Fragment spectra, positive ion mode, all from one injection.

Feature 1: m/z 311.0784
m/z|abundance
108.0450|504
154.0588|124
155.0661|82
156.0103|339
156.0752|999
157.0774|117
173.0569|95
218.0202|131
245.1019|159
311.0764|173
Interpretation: Likely Sulfadimethoxine, COc1cc(NS(=O)(=O)c2ccc(N)cc2)nc(OC)n1 (C12H14N4O4S, [M+H]+). Likely class: Benzene and substituted derivatives. A better scan would help confirm this. Observed at 288 s.
Chance of each structure for C12H14N4O4S [M+H]+: Sulfadimethoxine, COc1cc(NS(=O)(=O)c2ccc(N)cc2)nc(OC)n1 0.74; sulphamoprine, COc1cc(OC)nc(NS(=O)(=O)c2ccc(N)cc2)n1 0.08; Sulfadoxine, COc1ncnc(NS(=O)(=O)c2ccc(N)cc2)c1OC 0.05; something else 0.13

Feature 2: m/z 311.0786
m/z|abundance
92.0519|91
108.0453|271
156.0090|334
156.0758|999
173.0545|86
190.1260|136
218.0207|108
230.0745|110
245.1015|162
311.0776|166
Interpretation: Likely Sulfadimethoxine, COc1cc(NS(=O)(=O)c2ccc(N)cc2)nc(OC)n1 (C12H14N4O4S, [M+H]+). Likely class: Benzene and substituted derivatives. A better scan would help confirm this. Observed at 291 s.
Chance of each structure for C12H14N4O4S [M+H]+: Sulfadimethoxine, COc1cc(NS(=O)(=O)c2ccc(N)cc2)nc(OC)n1 0.73; sulphamoprine, COc1cc(OC)nc(NS(=O)(=O)c2ccc(N)cc2)n1 0.08; Sulfadoxine, COc1ncnc(NS(=O)(=O)c2ccc(N)cc2)c1OC 0.05; something else 0.14

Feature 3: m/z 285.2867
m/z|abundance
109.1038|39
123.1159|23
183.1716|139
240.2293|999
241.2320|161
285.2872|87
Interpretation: [M+H]+ of C17H36N2O; a weak lead is N-[3-(Dimethylamino)propyl]dodecanamide, CCCCCCCCCCCC(=O)NCCCN(C)C or something close to it. Observed at 379 s.
Chance of each structure for C17H36N2O [M+H]+: N-[3-(Dimethylamino)propyl]dodecanamide, CCCCCCCCCCCC(=O)NCCCN(C)C 0.67; something else 0.33

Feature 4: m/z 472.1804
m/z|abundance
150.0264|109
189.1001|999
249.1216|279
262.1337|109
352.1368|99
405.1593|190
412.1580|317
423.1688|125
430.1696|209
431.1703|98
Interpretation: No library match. No confident formula. Precursor loses C2H2O to 430.1696, C2H4O2 to 412.1580. Observed at 454 s.

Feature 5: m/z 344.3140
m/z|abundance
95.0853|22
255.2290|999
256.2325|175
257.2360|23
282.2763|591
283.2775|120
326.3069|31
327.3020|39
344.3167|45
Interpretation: Fragment formulas: 282.2763 C18H36NO+, 255.2290 C16H31O2+. Tentative composition C20H42NO3+. Observed at 457 s.

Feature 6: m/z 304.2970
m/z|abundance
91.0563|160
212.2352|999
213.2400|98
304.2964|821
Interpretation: Likely Benzododecinium, CCCCCCCCCCCC[N+](C)(C)Cc1ccccc1 or a close isomer (C21H38N, [M]+). A better scan would help confirm this. Observed at 460 s.
Chance of each structure for C21H38N [M]+: Benzododecinium, CCCCCCCCCCCC[N+](C)(C)Cc1ccccc1 0.88; something else 0.12

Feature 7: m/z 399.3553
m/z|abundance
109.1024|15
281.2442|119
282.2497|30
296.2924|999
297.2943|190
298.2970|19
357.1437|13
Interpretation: Peaks explained: 296.2924 C19H38NO+, 281.2442 C18H33O2+. Likely pendecamaine, CCCCCCCCCCCCCCCC(=O)NCCC[N+](C)(C)CC(=O)[O-] or a close isomer (C23H46N2O3, [M+H]+). Likely class: Carboxylic acids and derivatives. Observed at 466 s.
Chance of each structure for C23H46N2O3 [M+H]+: pendecamaine, CCCCCCCCCCCCCCCC(=O)NCCC[N+](C)(C)CC(=O)[O-] 0.80; something else 0.20

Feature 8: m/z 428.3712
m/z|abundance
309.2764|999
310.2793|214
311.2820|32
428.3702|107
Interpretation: [M]+ of C25H50NO4; a weak lead is CCCCCCCCC=CCCCCCCCC(=O)OCC[N+](C)(CCO)CCO or something close to it. Observed at 500 s.
Chance of each structure for C25H50NO4 [M]+: CCCCCCCCC=CCCCCCCCC(=O)OCC[N+](C)(CCO)CCO 0.59; something else 0.41

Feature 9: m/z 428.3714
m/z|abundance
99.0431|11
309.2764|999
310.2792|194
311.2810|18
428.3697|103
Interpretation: [M]+ of C25H50NO4; a weak lead is CCCCCCCCC=CCCCCCCCC(=O)OCC[N+](C)(CCO)CCO or something close to it. Observed at 503 s.
Chance of each structure for C25H50NO4 [M]+: CCCCCCCCC=CCCCCCCCC(=O)OCC[N+](C)(CCO)CCO 0.59; something else 0.41

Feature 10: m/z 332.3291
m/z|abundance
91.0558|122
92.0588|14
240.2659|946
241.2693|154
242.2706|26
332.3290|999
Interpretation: [M]+ of C23H42N; a weak lead is dodecyl-[(4-ethylphenyl)methyl]-dimethylazanium, CCCCCCCCCCCC[N+](C)(C)Cc1ccc(CC)cc1 or something close to it. A better scan would help confirm this. Observed at 505 s.
Chance of each structure for C23H42N [M]+: dodecyl-[(4-ethylphenyl)methyl]-dimethylazanium, CCCCCCCCCCCC[N+](C)(C)Cc1ccc(CC)cc1 0.53; something else 0.47

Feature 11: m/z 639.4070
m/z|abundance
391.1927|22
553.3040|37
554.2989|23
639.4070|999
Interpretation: Tentatively Nonoxynol-9, CCCCCCCCCc1ccc(OCCOCCOCCOCCOCCOCCOCCOCCOCCO)cc1 (C33H60O10, [M+Na]+). A better scan would help confirm this. Observed at 505 s.
Chance of each structure for C33H60O10 [M+Na]+: Nonoxynol-9, CCCCCCCCCc1ccc(OCCOCCOCCOCCOCCOCCOCCOCCOCCO)cc1 0.55; CCCCCCCCCc1ccccc1OCCOCCOCCOCCOCCOCCOCCOCCOCCO 0.03; something else 0.42

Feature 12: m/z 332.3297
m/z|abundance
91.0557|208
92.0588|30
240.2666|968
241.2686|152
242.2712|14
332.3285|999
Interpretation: [M]+ of C23H42N; a weak lead is dodecyl-[(4-ethylphenyl)methyl]-dimethylazanium, CCCCCCCCCCCC[N+](C)(C)Cc1ccc(CC)cc1 or something close to it. A better scan would help confirm this. Observed at 506 s.
Chance of each structure for C23H42N [M]+: dodecyl-[(4-ethylphenyl)methyl]-dimethylazanium, CCCCCCCCCCCC[N+](C)(C)Cc1ccc(CC)cc1 0.54; something else 0.46

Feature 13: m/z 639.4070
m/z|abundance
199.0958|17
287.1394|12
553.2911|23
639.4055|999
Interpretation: Tentative composition C35H59O10+. A better scan would help confirm this. Observed at 506 s.

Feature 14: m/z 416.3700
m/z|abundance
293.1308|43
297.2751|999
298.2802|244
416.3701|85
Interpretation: Composition C24H50NO4+; not identified further. A better scan would help confirm this. Observed at 510 s.

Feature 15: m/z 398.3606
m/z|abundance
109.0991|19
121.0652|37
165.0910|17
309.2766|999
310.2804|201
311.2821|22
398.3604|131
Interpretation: [M]+ of C24H48NO3; a weak lead is CCCCCCCCC=CCCCCCCCC(=O)OCC[N+](C)(C)CCO or something close to it. Likely class: Fatty Acyls. Observed at 514 s.
Chance of each structure for C24H48NO3 [M]+: CCCCCCCCC=CCCCCCCCC(=O)OCC[N+](C)(C)CCO 0.58; something else 0.42

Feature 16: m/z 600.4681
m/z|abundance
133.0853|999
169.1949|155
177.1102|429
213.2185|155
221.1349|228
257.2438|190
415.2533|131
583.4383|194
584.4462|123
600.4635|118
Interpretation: Fragment formulas: 583.4383 C30H63O10+, 415.2533 C18H39O10+, 221.1349 C17H17+, 169.1949 C12H25+, 133.0853 C6H13O3+. [M+NH4]+ of C30H62O10; a weak lead is Polidocanol, CCCCCCCCCCCCOCCOCCOCCOCCOCCOCCOCCOCCOCCO or something close to it. Observed at 521 s.
Chance of each structure for C30H62O10 [M+NH4]+: Polidocanol, CCCCCCCCCCCCOCCOCCOCCOCCOCCOCCOCCOCCOCCO 0.58; something else 0.42

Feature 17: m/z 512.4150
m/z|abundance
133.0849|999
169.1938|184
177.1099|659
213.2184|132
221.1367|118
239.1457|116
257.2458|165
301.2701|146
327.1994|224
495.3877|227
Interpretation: [M+NH4]+ of C26H54O8; a weak lead is Dodecylheptaglycol, CCCCCCCCCCCCOCCOCCOCCOCCOCCOCCOCCO or something close to it. Likely class: Organooxygen compounds. Observed at 524 s.
Chance of each structure for C26H54O8 [M+NH4]+: Dodecylheptaglycol, CCCCCCCCCCCCOCCOCCOCCOCCOCCOCCOCCO 0.64; something else 0.36

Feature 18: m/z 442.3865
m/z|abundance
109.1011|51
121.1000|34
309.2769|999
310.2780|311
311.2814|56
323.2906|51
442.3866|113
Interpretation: Tentative composition C26H52NO4+. A better scan would help confirm this. Observed at 531 s.

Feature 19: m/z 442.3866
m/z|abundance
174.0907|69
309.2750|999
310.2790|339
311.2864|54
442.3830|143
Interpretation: Tentative composition C26H52NO4+. A better scan would help confirm this. Observed at 532 s.

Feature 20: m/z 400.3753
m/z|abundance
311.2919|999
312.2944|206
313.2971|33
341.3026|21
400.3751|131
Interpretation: [M]+ of C24H50NO3; a weak lead is 2-hydroxyethyl-dimethyl-(2-octadecanoyloxyethyl)azanium, CCCCCCCCCCCCCCCCCC(=O)OCC[N+](C)(C)CCO or something close to it. Observed at 546 s.
Chance of each structure for C24H50NO3 [M]+: 2-hydroxyethyl-dimethyl-(2-octadecanoyloxyethyl)azanium, CCCCCCCCCCCCCCCCCC(=O)OCC[N+](C)(C)CCO 0.59; something else 0.41

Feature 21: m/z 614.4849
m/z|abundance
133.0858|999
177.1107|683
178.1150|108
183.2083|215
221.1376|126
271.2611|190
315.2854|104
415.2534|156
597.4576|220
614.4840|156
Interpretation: Main product ions: 597.4576 C31H65O10+, 415.2534 C18H39O10+, 271.2611 C17H35O2+, 133.0858 C6H13O3+. [M+NH4]+ of C31H64O10; a weak lead is CCCCCCCCCCCCCOCCOCCOCCOCCOCCOCCOCCOCCOCCO or something close to it. Observed at 549 s.
Chance of each structure for C31H64O10 [M+NH4]+: CCCCCCCCCCCCCOCCOCCOCCOCCOCCOCCOCCOCCOCCO 0.37; CC(C)CCCCCCCCCCOCCOCCOCCOCCOCCOCCOCCOCCOCCO 0.06; CCCCCCCCCCC(C)COCCOCCOCCOCCOCCOCCOCCOCCOCCO 0.04; something else 0.53

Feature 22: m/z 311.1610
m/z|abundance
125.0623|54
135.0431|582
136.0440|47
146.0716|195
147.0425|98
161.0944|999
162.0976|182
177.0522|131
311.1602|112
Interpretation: Likely Avobenzone, COc1ccc(C(=O)CC(=O)c2ccc(C(C)(C)C)cc2)cc1 (C20H22O3, [M+H]+). Likely class: Linear 1,3-diarylpropanoids. Observed at 575 s.
Chance of each structure for C20H22O3 [M+H]+: Avobenzone, COc1ccc(C(=O)CC(=O)c2ccc(C(C)(C)C)cc2)cc1 0.85; something else 0.15

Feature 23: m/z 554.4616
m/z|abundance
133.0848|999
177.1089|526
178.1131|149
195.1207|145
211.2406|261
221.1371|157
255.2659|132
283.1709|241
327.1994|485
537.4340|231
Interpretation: Ion C29H64NO8+, likely [M+NH4]+ of C29H60O8; structure open. Likely class: Organooxygen compounds. A better scan would help confirm this. Observed at 608 s.
Chance of each structure for C29H60O8 [M+NH4]+: CCCCCCCCCCCCCCCOCCOCCOCCOCCOCCOCCOCCO 0.49; something else 0.51

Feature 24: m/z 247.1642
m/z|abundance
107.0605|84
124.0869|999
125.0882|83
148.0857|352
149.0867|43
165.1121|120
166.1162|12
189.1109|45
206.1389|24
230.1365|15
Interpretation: Tentative composition C12H19N6+. Observed at 856 s.

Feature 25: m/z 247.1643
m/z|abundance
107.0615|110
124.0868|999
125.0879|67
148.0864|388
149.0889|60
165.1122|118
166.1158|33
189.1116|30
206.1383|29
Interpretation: Main product ions: 165.1122 C8H13N4+, 148.0864 C8H10N3+, 124.0868 C6H10N3+. Tentative composition C12H19N6+. Observed at 858 s.

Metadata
Source given for the study: Homo sapiens
MS platform: maXis
Preparation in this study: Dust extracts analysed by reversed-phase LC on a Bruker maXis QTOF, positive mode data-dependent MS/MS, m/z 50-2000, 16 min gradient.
Health: no asthma
Material: child mattress dust
Study: Mattress Dust
Tags: asthma
